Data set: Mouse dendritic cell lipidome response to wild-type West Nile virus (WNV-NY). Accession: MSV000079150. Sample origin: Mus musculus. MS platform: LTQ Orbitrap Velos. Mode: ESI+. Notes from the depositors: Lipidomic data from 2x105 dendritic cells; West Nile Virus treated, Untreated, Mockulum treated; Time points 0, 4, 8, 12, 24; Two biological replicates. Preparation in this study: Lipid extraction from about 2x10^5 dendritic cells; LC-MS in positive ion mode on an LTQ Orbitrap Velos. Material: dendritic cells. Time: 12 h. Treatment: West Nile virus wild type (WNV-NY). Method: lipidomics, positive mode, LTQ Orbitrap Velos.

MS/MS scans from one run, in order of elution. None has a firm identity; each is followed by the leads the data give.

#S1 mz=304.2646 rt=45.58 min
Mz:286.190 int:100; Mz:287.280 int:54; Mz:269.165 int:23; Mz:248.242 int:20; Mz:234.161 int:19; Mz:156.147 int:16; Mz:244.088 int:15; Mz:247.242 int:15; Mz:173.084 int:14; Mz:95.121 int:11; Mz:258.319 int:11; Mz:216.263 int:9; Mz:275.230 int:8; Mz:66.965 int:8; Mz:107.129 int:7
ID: Ion formula probably C18H35NNaO+. Another ion of the same compound would help confirm this.

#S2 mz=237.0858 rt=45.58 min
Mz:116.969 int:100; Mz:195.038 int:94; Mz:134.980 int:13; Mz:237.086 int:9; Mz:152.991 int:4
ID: Reads as calcium adduct ion (CaC8H21O3S+).

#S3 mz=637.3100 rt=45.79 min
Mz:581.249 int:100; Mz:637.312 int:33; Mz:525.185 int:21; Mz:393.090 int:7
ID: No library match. Candidate ion formulas, none certain: C29H49O15+ 0.35. Losses from the precursor: C4H8 to 581.249.

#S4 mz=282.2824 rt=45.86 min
Mz:282.282 int:100 id:C18H36NO+ precursor; Mz:247.245 int:30 id:C18H31+; Mz:265.256 int:28 id:C18H33O+; Mz:97.102 int:15 id:C7H13+; Mz:111.118 int:10 id:C8H15+; Mz:114.093 int:10 id:C6H12NO+; Mz:135.118 int:10 id:C10H15+; Mz:128.108 int:9 id:C7H14NO+; Mz:95.087 int:9 id:C7H11+; Mz:149.134 int:8 id:C11H17+; Mz:109.102 int:7 id:C8H13+; Mz:100.077 int:6 id:C5H10NO+; Mz:163.150 int:6; Mz:142.124 int:6 id:C8H16NO+; Mz:121.103 int:6 id:C9H13+; Mz:156.140 int:5 id:C9H18NO+; Mz:123.118 int:5 id:C9H15+; Mz:111.082 int:5 id:C7H11O+; Mz:125.097 int:5 id:C8H13O+; Mz:139.113 int:5 id:C9H15O+; Mz:170.156 int:4 id:C10H20NO+; Mz:97.066 int:4 id:C6H9O+
ID: Tentatively the lipid FA 18:1 amide (C18H35NO, [M+H]+).

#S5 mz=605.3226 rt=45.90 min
Mz:335.114 int:100; Mz:549.262 int:66 id:C29H43O6P2+; Mz:271.143 int:41; Mz:279.058 int:40; Mz:493.167 int:24; Mz:297.089 int:16; Mz:241.039 int:12 id:C7H15O5P2+; Mz:215.083 int:11; Mz:223.006 int:9; Mz:243.111 int:6; Mz:353.135 int:5; Mz:399.123 int:5; Mz:437.117 int:5; Mz:159.012 int:5; Mz:343.079 int:4; Mz:213.163 int:3; Mz:548.218 int:2
ID: The ion is C33H51O6P2+. Likely class: Benzene and substituted derivatives. A better scan would help confirm this.

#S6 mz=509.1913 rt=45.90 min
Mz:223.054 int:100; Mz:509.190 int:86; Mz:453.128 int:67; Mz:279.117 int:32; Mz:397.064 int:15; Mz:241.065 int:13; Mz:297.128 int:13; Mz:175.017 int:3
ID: Reads as metal adduct ion.

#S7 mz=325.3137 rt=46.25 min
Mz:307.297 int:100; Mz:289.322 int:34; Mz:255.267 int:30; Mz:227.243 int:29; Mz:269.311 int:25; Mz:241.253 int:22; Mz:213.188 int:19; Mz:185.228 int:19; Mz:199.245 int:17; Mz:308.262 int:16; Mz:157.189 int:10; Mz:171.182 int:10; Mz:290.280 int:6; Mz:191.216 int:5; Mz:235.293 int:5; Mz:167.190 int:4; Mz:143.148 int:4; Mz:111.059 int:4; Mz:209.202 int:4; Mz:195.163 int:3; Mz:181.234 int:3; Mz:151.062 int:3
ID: Ion formula probably C21H41O2+. A better scan would help confirm this.

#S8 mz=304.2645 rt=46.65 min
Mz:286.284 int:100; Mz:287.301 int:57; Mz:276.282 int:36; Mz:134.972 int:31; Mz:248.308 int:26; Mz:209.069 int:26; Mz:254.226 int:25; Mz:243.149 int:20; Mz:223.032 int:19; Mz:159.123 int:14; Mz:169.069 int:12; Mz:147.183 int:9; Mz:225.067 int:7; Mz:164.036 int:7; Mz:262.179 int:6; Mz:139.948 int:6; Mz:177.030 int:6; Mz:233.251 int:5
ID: The ion is C18H35NNaO+. Another ion of the same compound would help confirm this. Some main peaks are unassigned, so the spectrum may be mixed.

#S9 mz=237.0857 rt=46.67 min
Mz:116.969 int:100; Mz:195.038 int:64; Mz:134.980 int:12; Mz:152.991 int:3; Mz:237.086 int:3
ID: Reads as calcium adduct ion (CaC8H21O3S+).

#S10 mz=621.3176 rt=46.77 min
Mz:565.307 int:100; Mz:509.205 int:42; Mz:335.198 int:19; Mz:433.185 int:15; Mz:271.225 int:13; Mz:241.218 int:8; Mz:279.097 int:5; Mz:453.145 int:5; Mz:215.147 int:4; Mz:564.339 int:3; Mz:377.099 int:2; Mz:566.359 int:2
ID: The ion is C33H51O7P2+. A better scan would help confirm this. Some main peaks are unassigned, so the spectrum may be mixed.

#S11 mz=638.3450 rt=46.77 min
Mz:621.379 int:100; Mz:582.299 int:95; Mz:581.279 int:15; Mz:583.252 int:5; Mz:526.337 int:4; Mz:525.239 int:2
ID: Ion formula probably C33H54NO7P2+. Another ion of the same compound would help confirm this. Some main peaks are unassigned, so the spectrum may be mixed.

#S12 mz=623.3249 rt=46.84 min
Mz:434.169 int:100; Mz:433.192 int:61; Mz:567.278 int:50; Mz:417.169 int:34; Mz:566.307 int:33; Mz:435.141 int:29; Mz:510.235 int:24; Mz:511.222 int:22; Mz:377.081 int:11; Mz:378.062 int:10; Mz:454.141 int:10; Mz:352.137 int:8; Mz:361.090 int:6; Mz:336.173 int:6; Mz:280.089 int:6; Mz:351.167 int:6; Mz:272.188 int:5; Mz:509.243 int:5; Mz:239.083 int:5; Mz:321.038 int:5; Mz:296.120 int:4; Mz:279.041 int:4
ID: Ion formula probably C33H51O7P2+. What was isolated is the M+2 isotope of that ion.

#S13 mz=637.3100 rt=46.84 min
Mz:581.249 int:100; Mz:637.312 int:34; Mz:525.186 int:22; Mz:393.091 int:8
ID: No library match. Candidate ion formulas, none certain: C29H49O15+ 0.33. Losses from the precursor: C4H8 to 581.249.

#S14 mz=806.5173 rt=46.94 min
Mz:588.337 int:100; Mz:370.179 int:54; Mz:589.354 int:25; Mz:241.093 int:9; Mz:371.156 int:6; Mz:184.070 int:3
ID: Ion C48H69N3NaO6+, likely [M+Na]+ of C48H69N3O6; structure open. A better scan would help confirm this.
Ranked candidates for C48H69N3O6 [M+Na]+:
- 0.30 Irganox 3114, CC(C)(C)c1cc(Cn2c(=O)n(Cc3cc(C(C)(C)C)c(O)c(C(C)(C)C)c3)c(=O)n(Cc3cc(C(C)(C)C)c(O)c(C(C)(C)C)c3)c2=O)cc(C(C)(C)C)c1O
- 0.70 other

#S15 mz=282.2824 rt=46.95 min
Mz:282.282 int:100 id:C18H36NO+ precursor; Mz:247.245 int:29 id:C18H31+; Mz:265.256 int:26 id:C18H33O+; Mz:97.102 int:15 id:C7H13+; Mz:114.093 int:12 id:C6H12NO+; Mz:111.118 int:10 id:C8H15+; Mz:135.118 int:9 id:C10H15+; Mz:149.134 int:9 id:C11H17+; Mz:128.108 int:9 id:C7H14NO+; Mz:95.087 int:8 id:C7H11+; Mz:109.102 int:7 id:C8H13+; Mz:163.150 int:6; Mz:121.103 int:6 id:C9H13+; Mz:100.077 int:6 id:C5H10NO+; Mz:142.124 int:6 id:C8H16NO+; Mz:111.082 int:6 id:C7H11O+; Mz:156.140 int:5 id:C9H18NO+; Mz:125.097 int:5 id:C8H13O+; Mz:123.118 int:5 id:C9H15+; Mz:139.113 int:4 id:C9H15O+; Mz:170.156 int:4 id:C10H20NO+; Mz:184.171 int:4 id:C11H22NO+
ID: Tentatively the lipid FA 18:1 amide (C18H35NO, [M+H]+).

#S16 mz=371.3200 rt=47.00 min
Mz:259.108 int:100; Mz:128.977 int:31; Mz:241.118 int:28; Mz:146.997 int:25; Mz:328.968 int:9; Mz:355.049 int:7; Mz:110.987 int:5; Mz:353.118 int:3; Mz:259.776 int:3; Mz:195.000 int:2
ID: The ion is C22H43O4+. A better scan would help confirm this. Some main peaks are unassigned, so the spectrum may be mixed.

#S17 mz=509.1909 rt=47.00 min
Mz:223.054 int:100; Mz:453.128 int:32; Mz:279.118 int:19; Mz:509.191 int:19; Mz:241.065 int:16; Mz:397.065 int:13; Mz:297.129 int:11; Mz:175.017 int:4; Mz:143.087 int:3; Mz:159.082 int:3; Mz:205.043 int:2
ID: Reads as metal adduct ion.

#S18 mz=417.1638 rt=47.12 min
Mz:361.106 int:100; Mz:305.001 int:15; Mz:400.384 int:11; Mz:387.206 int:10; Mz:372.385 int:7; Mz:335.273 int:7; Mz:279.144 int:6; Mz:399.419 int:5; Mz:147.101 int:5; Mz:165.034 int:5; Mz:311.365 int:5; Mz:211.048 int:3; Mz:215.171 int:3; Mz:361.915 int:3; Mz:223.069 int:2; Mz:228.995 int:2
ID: The ion is C19H31O6P2+. A better scan would help confirm this. Some main peaks are unassigned, so the spectrum may be mixed.

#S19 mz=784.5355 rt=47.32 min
Mz:183.977 int:100; Mz:767.465 int:27; Mz:599.530 int:20; Mz:749.730 int:19; Mz:729.344 int:17; Mz:482.516 int:12; Mz:260.103 int:10; Mz:725.511 int:9; Mz:566.376 int:9; Mz:766.531 int:9 id:C48H68N3O5+; Mz:569.951 int:8; Mz:754.321 int:7; Mz:726.733 int:7; Mz:433.281 int:6; Mz:658.189 int:6; Mz:700.887 int:5; Mz:564.858 int:5; Mz:643.612 int:4; Mz:567.452 int:4; Mz:346.379 int:4; Mz:699.428 int:4; Mz:431.178 int:4 id:C29H23N2O2+
ID: Ion C48H70N3O6+, likely [M+H]+ of C48H69N3O6; structure open. Another ion of the same compound would help confirm this.

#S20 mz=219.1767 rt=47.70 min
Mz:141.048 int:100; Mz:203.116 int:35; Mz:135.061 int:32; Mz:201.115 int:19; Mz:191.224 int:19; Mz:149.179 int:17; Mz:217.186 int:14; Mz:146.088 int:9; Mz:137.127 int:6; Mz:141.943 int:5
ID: Ion formula probably C15H23O+. A better scan would help confirm this. Some main peaks are unassigned, so the spectrum may be mixed.

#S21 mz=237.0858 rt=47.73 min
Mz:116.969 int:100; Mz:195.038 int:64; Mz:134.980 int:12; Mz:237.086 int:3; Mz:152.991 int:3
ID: Reads as calcium adduct ion (CaC8H21O3S+).

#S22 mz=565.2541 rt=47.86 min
Mz:509.190 int:100 id:C25H35O7P2+; Mz:223.054 int:95; Mz:279.117 int:74; Mz:565.253 int:67 id:C29H43O7P2+ precursor; Mz:453.127 int:54 id:C21H27O7P2+; Mz:271.208 int:53 id:C19H27O+; Mz:215.145 int:47 id:C15H19O+; Mz:377.095 int:26 id:C15H23O7P2+; Mz:335.180 int:25; Mz:159.082 int:18 id:C11H11O+; Mz:310.314 int:12; Mz:282.281 int:10; Mz:397.062 int:9 id:C17H19O7P2+; Mz:243.177 int:8 id:C17H23O+; Mz:297.128 int:8; Mz:193.042 int:8; Mz:213.166 int:8 id:C16H21+; Mz:241.065 int:7; Mz:175.017 int:7 id:C6H8O4P+; Mz:121.102 int:6 id:C9H13+; Mz:321.031 int:6 id:C11H15O7P2+; Mz:147.119 int:4 id:C11H15+
ID: Ion formula probably C29H43O7P2+.
